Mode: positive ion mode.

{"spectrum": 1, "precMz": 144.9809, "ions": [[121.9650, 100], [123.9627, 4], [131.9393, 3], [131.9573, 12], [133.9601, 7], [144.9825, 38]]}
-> Ion formula probably C2H7ClO3P+. A better scan would help confirm this. Some main peaks are unassigned, so the spectrum may be mixed. RT 10.3 min.

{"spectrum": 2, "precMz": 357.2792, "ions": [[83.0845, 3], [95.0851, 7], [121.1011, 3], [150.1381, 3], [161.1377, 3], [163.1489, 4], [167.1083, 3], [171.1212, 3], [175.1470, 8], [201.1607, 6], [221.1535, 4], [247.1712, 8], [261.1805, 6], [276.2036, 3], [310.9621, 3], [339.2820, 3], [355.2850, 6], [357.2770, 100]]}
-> Ion formula probably C24H37O2+. RT 10.2 min.

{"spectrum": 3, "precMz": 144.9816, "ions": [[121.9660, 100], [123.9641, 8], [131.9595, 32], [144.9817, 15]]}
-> Reads as inorganic or metal-containing ion. Estimated probability 0.80. RT 10.1 min.

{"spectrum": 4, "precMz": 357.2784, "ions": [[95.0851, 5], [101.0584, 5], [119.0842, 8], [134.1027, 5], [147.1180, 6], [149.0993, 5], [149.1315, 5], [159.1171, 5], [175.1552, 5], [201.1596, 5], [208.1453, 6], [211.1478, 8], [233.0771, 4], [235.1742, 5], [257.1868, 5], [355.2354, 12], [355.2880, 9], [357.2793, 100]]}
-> Ion formula probably C24H37O2+. RT 10.2 min.

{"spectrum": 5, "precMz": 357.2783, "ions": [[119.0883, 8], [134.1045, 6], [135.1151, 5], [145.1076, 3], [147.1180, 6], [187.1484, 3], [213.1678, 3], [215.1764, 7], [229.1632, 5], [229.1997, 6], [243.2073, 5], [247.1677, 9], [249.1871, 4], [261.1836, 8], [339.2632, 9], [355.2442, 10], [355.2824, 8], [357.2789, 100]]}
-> Ion formula probably C24H37O2+. RT 10.3 min.

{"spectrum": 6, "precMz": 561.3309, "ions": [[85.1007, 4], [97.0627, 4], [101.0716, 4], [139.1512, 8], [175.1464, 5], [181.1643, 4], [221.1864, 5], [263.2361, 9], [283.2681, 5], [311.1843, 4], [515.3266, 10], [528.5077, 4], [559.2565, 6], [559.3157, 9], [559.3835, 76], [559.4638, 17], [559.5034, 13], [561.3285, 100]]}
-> Mass differences fit CH2O2 to 515.3266. Low-mass fragments fit 101.0716 C4H9N2O+, 85.1007 C6H13+. RT 10.3 min.

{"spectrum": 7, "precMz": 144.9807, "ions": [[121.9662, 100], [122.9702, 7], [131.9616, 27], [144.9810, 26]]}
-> Reads as inorganic or metal-containing ion. Estimated probability 0.80. RT 10.1 min.

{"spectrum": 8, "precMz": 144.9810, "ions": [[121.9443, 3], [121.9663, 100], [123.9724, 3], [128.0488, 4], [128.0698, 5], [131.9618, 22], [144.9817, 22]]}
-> Reads as inorganic or metal-containing ion. Estimated probability 0.80. RT 10.0 min.

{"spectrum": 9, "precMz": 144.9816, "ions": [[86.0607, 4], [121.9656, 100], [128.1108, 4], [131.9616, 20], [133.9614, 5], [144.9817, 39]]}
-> Ion formula probably C5H2N2NaS+. A better scan would help confirm this. Some main peaks are unassigned, so the spectrum may be mixed. RT 9.9 min.

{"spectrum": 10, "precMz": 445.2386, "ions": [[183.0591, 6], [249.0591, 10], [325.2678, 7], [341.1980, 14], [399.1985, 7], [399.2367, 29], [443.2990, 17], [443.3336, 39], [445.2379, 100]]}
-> Ion formula probably C27H30FN4O+. A better scan would help confirm this. RT 10.3 min.

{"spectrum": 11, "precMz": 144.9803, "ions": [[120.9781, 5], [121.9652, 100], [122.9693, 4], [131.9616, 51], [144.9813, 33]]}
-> Reads as inorganic or metal-containing ion. Estimated probability 0.80. RT 10.1 min.

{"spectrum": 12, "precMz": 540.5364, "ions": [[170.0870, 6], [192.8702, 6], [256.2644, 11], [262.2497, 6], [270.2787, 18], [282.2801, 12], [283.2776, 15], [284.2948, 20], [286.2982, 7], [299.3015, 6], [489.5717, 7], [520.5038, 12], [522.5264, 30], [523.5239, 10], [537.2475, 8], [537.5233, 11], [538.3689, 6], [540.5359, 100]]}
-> Ion formula probably C34H70NO3+. RT 10.1 min.

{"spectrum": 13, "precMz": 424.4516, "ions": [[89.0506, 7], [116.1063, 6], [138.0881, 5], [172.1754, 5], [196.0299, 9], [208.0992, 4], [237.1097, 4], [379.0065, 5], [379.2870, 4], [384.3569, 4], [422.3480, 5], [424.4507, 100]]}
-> Ion formula probably C28H58NO+. A better scan would help confirm this. RT 9.9 min.

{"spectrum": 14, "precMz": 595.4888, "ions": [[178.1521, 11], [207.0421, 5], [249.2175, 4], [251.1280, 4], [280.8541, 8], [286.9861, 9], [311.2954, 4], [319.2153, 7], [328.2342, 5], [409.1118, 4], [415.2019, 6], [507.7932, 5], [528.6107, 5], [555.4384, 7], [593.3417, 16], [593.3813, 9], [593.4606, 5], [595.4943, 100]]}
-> Ion formula probably C36H67O6+. A better scan would help confirm this. RT 10.2 min.

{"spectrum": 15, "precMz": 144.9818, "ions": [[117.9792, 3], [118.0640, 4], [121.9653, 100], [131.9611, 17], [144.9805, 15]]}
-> Ion formula probably C5H2N2NaS+. A better scan would help confirm this. Some main peaks are unassigned, so the spectrum may be mixed. RT 10.0 min.

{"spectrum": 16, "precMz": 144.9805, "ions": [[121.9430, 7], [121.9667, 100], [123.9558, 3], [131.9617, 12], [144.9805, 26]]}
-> Ion formula probably C2H7ClO3P+. A better scan would help confirm this. Some main peaks are unassigned, so the spectrum may be mixed. RT 10.1 min.

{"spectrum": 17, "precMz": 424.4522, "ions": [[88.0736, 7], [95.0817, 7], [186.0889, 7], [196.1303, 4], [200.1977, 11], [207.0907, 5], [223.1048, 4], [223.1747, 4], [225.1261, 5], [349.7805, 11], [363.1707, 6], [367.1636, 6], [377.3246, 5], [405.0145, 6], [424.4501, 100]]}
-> Ion formula probably C28H58NO+. A better scan would help confirm this. RT 10.0 min.

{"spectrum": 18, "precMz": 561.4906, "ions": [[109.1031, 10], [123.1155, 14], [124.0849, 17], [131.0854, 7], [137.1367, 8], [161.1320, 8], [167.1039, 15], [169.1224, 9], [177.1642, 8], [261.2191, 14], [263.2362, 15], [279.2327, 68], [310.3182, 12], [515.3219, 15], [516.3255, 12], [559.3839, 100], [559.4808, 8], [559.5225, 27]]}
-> Ion formula probably C36H65O4+. A better scan would help confirm this. RT 9.8 min.

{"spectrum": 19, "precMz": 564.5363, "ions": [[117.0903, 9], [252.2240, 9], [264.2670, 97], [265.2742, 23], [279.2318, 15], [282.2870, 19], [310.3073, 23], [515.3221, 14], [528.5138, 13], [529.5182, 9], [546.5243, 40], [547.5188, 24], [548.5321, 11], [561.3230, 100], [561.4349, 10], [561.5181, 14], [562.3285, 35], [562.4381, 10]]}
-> Ion formula probably C36H70NO3+. RT 9.9 min.

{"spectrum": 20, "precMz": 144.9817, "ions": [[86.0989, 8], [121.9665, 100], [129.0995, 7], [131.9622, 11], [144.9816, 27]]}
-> Ion formula probably C2H7ClO3P+. Some main peaks are unassigned, so the spectrum may be mixed. RT 9.8 min.

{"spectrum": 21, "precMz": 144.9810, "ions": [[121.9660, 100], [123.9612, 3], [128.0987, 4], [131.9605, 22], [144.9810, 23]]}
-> Reads as inorganic or metal-containing ion. Estimated probability 0.80. RT 10.0 min.

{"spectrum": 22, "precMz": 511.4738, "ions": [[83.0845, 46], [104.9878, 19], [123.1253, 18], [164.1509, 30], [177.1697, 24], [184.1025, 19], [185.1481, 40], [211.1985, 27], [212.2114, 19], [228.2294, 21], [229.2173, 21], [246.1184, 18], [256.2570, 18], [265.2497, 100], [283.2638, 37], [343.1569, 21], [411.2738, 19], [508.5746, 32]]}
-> Composition C32H63O4+; not identified further. A better scan would help confirm this. Some main peaks are unassigned, so the spectrum may be mixed. RT 10.2 min.

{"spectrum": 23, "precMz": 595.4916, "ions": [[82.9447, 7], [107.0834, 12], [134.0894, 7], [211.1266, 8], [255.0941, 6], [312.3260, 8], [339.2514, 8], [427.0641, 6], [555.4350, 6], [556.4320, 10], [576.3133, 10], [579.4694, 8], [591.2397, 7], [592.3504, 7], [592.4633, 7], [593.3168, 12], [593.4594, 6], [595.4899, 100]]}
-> Ion formula probably C36H67O6+. A better scan would help confirm this. RT 10.2 min.

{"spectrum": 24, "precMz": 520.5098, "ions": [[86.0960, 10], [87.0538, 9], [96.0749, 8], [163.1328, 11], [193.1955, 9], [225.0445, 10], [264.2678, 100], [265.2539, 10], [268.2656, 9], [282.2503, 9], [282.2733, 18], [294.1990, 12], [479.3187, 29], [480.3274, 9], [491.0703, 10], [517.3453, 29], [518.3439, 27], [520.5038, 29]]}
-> Ion formula probably C34H66NO2+. RT 9.9 min.

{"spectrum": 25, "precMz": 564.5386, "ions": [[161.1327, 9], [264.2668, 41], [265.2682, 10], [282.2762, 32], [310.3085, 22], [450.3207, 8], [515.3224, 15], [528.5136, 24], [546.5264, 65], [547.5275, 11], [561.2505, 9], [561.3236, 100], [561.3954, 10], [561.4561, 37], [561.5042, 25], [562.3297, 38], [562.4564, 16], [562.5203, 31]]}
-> Mass differences fit H2O to 546.5264. Low-mass fragments fit 161.1327 C12H17+. RT 10.0 min.

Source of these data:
Sample origin: Homo sapiens
MS platform: maXis impact HD
Study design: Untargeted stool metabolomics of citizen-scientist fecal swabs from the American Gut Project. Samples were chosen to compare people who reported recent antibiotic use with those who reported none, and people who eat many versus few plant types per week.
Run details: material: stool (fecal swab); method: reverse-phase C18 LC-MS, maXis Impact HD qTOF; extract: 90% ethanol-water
Data set: American Gut Phase 1 - Metabolomics
Keywords: human, stool, fecal, metabolome
